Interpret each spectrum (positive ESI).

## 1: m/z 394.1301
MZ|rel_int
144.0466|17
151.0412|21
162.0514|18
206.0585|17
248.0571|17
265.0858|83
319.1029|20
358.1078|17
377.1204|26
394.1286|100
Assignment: Mass differences fit 2 H2O to 358.1078, C5H7NO3 to 265.0858. RT 101 s.

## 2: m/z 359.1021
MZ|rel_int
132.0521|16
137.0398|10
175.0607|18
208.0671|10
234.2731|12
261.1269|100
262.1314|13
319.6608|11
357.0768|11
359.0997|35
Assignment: Likely formula C11H23N2O7PS ([M+H]+, ion C11H24N2O7PS+). RT 105 s.
Candidates for C11H23N2O7PS [M+H]+, with the chance of each: Phosphopantetheine, CC(C)(COP(=O)(O)O)C(O)C(=O)NCCC(=O)NCCS (47%); something else (53%)
Fragment ions: m/z 359.0997 C11H24N2O7PS+ precursor; m/z 261.1269 C11H21N2O3S+ loss of H3PO4

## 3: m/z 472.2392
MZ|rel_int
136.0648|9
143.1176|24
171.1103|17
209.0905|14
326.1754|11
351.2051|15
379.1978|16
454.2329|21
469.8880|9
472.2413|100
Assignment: Unknown. RT 115 s.

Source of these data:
Source: Mus musculus
MS platform: maXis
Preparation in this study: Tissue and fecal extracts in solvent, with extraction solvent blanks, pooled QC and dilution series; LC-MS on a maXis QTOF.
Title: CalTech murine model autism study
MassIVE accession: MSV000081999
